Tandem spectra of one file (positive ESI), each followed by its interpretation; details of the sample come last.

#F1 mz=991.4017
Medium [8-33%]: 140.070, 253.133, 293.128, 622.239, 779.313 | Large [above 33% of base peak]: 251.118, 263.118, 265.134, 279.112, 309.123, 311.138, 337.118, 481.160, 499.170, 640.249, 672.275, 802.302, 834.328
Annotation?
Small ions: 140.070 C7H10NO2+. No formula scored well. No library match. Energy setting: 27.5.

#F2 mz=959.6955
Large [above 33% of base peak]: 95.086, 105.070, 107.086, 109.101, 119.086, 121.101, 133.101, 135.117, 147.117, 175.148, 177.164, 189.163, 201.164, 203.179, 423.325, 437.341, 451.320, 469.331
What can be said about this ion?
Small ions: 147.117 C11H15+, 135.117 C10H15+, 133.101 C10H13+, 121.101 C9H13+, 119.086 C9H11+, 109.101 C8H13+, 107.086 C8H11+, 105.070 C8H9+, 95.086 C7H11+. No formula scored well. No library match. Energy setting: 27.5.

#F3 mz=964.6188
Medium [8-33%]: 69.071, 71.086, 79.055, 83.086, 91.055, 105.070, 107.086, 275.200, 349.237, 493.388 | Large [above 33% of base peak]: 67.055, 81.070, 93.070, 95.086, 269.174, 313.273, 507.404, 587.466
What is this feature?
Small ions: 107.086 C8H11+, 105.070 C8H9+, 95.086 C7H11+, 93.070 C7H9+, 91.055 C7H7+, 83.086 C6H11+, 81.070 C6H9+, 79.055 C6H7+. No formula scored well. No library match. Energy setting: 27.5.

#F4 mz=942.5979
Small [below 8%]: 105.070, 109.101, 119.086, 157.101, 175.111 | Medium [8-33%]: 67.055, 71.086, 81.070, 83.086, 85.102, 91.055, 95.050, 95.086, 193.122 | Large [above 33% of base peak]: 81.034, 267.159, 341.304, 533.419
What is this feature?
Small ions: 157.101 C12H13+, 119.086 C9H11+, 109.101 C8H13+, 105.070 C8H9+, 95.086 C7H11+, 95.050 C6H7O+, 91.055 C7H7+, 85.102 C6H13+, 83.086 C6H11+, 81.070 C6H9+, 81.034 C5H5O+. No formula scored well. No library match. Energy setting: 27.5.

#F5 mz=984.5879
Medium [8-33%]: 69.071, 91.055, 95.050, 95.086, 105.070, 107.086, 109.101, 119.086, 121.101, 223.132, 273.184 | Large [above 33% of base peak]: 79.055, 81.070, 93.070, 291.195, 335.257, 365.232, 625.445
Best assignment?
Small ions: 121.101 C9H13+, 119.086 C9H11+, 109.101 C8H13+, 107.086 C8H11+, 105.070 C8H9+, 95.086 C7H11+, 95.050 C6H7O+, 93.070 C7H9+, 91.055 C7H7+, 81.070 C6H9+, 79.055 C6H7+. No formula scored well. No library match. Energy setting: 27.5.

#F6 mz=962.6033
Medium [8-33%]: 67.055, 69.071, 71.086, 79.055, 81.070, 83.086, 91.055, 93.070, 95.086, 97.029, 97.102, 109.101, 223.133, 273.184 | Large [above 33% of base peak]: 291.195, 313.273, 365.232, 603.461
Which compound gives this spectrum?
Ion formula probably C49H88NO17+. Energy setting: 27.5.
Annotated peaks: 67.055: C5H7+; 69.071: C5H9+; 71.086: C5H11+; 79.055: C6H7+; 81.070: C6H9+; 83.086: C6H11+; 91.055: C7H7+; 93.070: C7H9+; 95.086: C7H11+; 97.029: C5H5O2+; 97.102: C7H13+; 109.101: C8H13+; 223.133: C13H19O3+; 273.184: C18H25O2+; 291.195: C18H27O3+; 313.273: C19H37O3+; 365.232: C21H33O5+; 603.461: C37H63O6+

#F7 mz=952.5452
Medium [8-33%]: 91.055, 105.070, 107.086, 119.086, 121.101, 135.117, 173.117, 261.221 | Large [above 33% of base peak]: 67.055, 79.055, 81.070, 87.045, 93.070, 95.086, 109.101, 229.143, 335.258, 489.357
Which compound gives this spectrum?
Small ions: 173.117 C9H17O3+, 135.117 C10H15+, 121.101 C9H13+, 119.086 C9H11+, 109.101 C8H13+, 107.086 C8H11+, 105.070 C8H9+, 95.086 C7H11+, 93.070 C7H9+, 91.055 C7H7+, 87.045 C4H7O2+, 81.070 C6H9+, 79.055 C6H7+. No formula scored well. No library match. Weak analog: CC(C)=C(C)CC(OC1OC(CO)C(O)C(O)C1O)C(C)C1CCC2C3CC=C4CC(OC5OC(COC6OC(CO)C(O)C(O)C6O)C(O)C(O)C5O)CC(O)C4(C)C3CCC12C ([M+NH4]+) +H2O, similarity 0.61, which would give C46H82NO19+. Energy setting: 27.5.

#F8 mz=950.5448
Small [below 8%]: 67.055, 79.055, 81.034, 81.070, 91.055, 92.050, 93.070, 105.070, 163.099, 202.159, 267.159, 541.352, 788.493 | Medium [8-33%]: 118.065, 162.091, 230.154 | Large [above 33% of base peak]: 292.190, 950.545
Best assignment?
Mass differences fit C6H10O5 to 788.493. Small ions: 162.091 C10H12NO+, 118.065 C8H8N+, 92.050 C6H6N+, 91.055 C7H7+, 81.070 C6H9+. No formula scored well. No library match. Energy setting: 27.5.

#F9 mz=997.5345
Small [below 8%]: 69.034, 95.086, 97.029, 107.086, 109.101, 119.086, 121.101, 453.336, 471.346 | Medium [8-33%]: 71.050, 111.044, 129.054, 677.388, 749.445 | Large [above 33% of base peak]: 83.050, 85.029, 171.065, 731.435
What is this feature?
Ion formula probably C51H81O19+. Energy setting: 27.5.
Annotated peaks: 69.034: C4H5O+; 71.050: C4H7O+; 83.050: C5H7O+; 85.029: C4H5O2+; 95.086: C7H11+; 97.029: C5H5O2+; 107.086: C8H11+; 109.101: C8H13+; 111.044: C6H7O2+; 119.086: C9H11+; 121.101: C9H13+; 129.054: C6H9O3+; 171.065: C8H11O4+; 453.336: C30H45O3+; 471.346: C30H47O4+

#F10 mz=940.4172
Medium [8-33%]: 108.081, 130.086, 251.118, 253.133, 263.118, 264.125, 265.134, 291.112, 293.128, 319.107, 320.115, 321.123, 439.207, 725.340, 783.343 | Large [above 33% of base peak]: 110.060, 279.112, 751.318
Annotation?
Small ions: 130.086 C6H12NO2+, 110.060 C6H8NO+, 108.081 C7H10N+. No formula scored well. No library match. Energy setting: 27.5.

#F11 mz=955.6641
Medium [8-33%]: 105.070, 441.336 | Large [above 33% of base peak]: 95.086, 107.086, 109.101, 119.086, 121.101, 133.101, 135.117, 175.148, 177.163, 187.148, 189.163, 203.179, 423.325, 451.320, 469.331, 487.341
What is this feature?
Small ions: 135.117 C10H15+, 133.101 C10H13+, 121.101 C9H13+, 119.086 C9H11+, 109.101 C8H13+, 107.086 C8H11+, 105.070 C8H9+, 95.086 C7H11+. No formula scored well. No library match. Energy setting: 27.5.

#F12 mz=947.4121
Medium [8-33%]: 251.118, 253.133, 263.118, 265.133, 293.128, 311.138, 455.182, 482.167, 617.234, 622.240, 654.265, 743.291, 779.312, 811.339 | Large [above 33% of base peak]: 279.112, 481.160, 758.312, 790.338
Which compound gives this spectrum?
No formula scored well. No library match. Energy setting: 27.5.

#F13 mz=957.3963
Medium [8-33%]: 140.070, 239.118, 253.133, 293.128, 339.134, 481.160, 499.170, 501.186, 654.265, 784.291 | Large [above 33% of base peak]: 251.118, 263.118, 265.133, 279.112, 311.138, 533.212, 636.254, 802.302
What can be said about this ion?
Small ions: 140.070 C7H10NO2+. No formula scored well. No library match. Energy setting: 27.5.

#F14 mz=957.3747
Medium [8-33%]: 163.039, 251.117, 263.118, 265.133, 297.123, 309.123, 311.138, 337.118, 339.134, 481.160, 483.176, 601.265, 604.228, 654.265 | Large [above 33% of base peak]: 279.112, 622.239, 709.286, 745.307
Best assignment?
Ion formula probably C49H57N4O16+. Energy setting: 27.5.
Annotated peaks: 163.039: C9H7O3+; 251.117: C16H15N2O+; 263.118: C17H15N2O+; 265.133: C17H17N2O+; 279.112: C17H15N2O2+; 297.123: C17H17N2O3+; 309.123: C18H17N2O3+; 337.118: C19H17N2O4+; 339.134: C19H19N2O4+; 604.228: C32H34N3O9+; 622.239: C32H36N3O10+; 654.265: C33H40N3O11+

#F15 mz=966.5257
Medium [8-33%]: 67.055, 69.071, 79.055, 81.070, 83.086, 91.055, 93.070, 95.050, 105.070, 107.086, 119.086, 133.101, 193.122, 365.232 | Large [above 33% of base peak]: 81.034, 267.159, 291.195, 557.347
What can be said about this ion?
Small ions: 133.101 C10H13+, 119.086 C9H11+, 107.086 C8H11+, 105.070 C8H9+, 95.050 C6H7O+, 93.070 C7H9+, 91.055 C7H7+, 83.086 C6H11+, 81.070 C6H9+, 81.034 C5H5O+, 79.055 C6H7+. No formula scored well. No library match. Energy setting: 27.5.

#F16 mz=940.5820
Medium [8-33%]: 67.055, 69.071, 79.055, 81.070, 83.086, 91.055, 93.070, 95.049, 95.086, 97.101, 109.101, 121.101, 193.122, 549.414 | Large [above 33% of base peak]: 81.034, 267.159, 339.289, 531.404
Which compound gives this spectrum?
Small ions: 121.101 C9H13+, 109.101 C8H13+, 97.101 C7H13+, 95.086 C7H11+, 95.049 C6H7O+, 93.070 C7H9+, 91.055 C7H7+, 83.086 C6H11+, 81.070 C6H9+, 81.034 C5H5O+, 79.055 C6H7+. No formula scored well. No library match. Energy setting: 27.5.

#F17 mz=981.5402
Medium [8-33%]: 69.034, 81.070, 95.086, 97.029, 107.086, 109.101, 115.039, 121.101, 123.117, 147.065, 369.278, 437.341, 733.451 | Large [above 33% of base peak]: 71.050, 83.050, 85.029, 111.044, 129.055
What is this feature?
Ion C51H81O18+, likely [M+H]+ of C51H80O18; structure open. Class: Prenol lipids. Energy setting: 27.5.
Annotated peaks: 69.034: C4H5O+; 71.050: C4H7O+; 81.070: C6H9+; 83.050: C5H7O+; 85.029: C4H5O2+; 95.086: C7H11+; 97.029: C5H5O2+; 107.086: C8H11+; 109.101: C8H13+; 111.044: C6H7O2+; 115.039: C5H7O3+; 121.101: C9H13+; 123.117: C9H15+; 129.055: C6H9O3+; 147.065: C6H11O4+; 369.278: C25H37O2+; 437.341: C30H45O2+; 733.451: C41H65O11+

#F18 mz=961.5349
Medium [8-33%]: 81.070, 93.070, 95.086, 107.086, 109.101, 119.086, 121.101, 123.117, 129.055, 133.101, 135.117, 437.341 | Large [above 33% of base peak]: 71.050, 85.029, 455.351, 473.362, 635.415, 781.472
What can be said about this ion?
Ion C48H81O19+, likely [M+H]+ of C48H80O19; structure open. Energy setting: 27.5.
Annotated peaks: 71.050: C4H7O+; 81.070: C6H9+; 85.029: C4H5O2+; 93.070: C7H9+; 95.086: C7H11+; 107.086: C8H11+; 109.101: C8H13+; 119.086: C9H11+; 121.101: C9H13+; 123.117: C9H15+; 129.055: C6H9O3+; 133.101: C10H13+; 135.117: C10H15+; 455.351: C30H47O3+; 473.362: C30H49O4+; 635.415: C36H59O9+

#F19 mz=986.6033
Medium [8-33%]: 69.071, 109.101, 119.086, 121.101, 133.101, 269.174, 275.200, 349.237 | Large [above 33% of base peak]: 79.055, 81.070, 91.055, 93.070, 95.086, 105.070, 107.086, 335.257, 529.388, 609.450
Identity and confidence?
Small ions: 133.101 C10H13+, 121.101 C9H13+, 119.086 C9H11+, 109.101 C8H13+, 107.086 C8H11+, 105.070 C8H9+, 95.086 C7H11+, 93.070 C7H9+, 91.055 C7H7+, 81.070 C6H9+, 79.055 C6H7+. No formula scored well. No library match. Energy setting: 27.5.

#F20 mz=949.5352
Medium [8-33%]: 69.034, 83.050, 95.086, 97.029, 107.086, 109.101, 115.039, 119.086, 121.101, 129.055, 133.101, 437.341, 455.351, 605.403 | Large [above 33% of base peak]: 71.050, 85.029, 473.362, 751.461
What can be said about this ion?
Ion C47H81O19+, likely [M+H]+ of C47H80O19; structure open. Energy setting: 27.5.
Annotated peaks: 69.034: C4H5O+; 71.050: C4H7O+; 83.050: C5H7O+; 85.029: C4H5O2+; 95.086: C7H11+; 97.029: C5H5O2+; 107.086: C8H11+; 109.101: C8H13+; 115.039: C5H7O3+; 119.086: C9H11+; 121.101: C9H13+; 129.055: C6H9O3+; 133.101: C10H13+; 437.341: C30H45O2+; 455.351: C30H47O3+; 473.362: C30H49O4+

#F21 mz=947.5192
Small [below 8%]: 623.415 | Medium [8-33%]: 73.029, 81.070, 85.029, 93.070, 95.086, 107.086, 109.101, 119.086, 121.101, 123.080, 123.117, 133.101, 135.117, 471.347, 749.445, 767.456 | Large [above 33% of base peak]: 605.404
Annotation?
Tentatively CC1(C)OC(C)(C2C(O)CC3(C)C4CC(OC5OC(CO)C(O)C(O)C5O)C5C(C)(C)C(OC6OCC(O)C(O)C6O)CCC56CC46CCC23C)CCC1OC1OC(CO)C(O)C(O)C1O or a related isomer (C47H78O19, [M+H]+). Energy setting: 27.5.
Annotated peaks: 73.029: C3H5O2+; 81.070: C6H9+; 85.029: C4H5O2+; 93.070: C7H9+; 95.086: C7H11+; 107.086: C8H11+; 109.101: C8H13+; 119.086: C9H11+; 121.101: C9H13+; 123.080: C8H11O+; 123.117: C9H15+; 133.101: C10H13+; 135.117: C10H15+; 471.347: C30H47O4+; 605.404: C35H57O8+; 623.415: C35H59O9+

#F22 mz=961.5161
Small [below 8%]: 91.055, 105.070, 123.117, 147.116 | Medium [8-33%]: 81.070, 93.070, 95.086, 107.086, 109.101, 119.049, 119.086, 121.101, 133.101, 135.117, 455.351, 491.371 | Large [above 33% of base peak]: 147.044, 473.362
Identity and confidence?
Small ions: 135.117 C10H15+, 133.101 C10H13+, 123.117 C9H15+, 121.101 C9H13+, 119.086 C9H11+, 109.101 C8H13+, 107.086 C8H11+, 105.070 C8H9+, 95.086 C7H11+, 93.070 C7H9+, 91.055 C7H7+, 81.070 C6H9+. No formula scored well. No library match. Energy setting: 27.5.

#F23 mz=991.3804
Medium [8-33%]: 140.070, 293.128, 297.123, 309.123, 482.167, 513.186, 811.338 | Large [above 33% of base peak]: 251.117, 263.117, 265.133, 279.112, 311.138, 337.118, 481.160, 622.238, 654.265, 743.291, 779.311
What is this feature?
Small ions: 140.070 C7H10NO2+. No formula scored well. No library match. Energy setting: 27.5.

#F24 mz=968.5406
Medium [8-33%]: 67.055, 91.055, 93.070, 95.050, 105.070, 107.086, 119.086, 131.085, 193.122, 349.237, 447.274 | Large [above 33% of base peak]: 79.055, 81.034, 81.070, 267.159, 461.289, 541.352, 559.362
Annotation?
Small ions: 131.085 C10H11+, 119.086 C9H11+, 107.086 C8H11+, 105.070 C8H9+, 95.050 C6H7O+, 93.070 C7H9+, 91.055 C7H7+, 81.070 C6H9+, 81.034 C5H5O+, 79.055 C6H7+. No formula scored well. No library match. Energy setting: 27.5.

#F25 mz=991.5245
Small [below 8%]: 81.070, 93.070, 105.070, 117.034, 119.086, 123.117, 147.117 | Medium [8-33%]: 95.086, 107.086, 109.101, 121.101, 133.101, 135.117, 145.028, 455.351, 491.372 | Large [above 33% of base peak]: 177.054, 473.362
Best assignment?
Ion formula probably C52H79O18+. Energy setting: 27.5.

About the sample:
Study organism: Ziziphus jujuba
MS platform: Q Exactive
Data set: Reference metabolome of Ziziphus jujuba, several tissues, redundant spectra removed
